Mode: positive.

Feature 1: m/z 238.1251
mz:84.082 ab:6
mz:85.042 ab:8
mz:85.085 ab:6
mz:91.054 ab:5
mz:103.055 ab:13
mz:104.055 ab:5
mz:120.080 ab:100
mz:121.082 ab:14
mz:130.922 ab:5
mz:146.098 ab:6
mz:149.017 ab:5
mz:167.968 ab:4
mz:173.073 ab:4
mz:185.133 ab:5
Best ion formula, uncertain: C12H17N2O3+. The selected precursor is its M+1 isotope peak. Confidence 0.58. Retention time: 1.4 min.

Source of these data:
Source: Mus musculus
MS platform: maXis 4G
Study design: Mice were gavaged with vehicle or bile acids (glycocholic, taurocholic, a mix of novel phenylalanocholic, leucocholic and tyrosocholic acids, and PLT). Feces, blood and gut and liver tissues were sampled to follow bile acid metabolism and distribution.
Extract: methanol-water (7:3)
Treatment: vehicle
Material: stomach
Title: Bile acids gavage experiment
Tags: bile acids, mice
MassIVE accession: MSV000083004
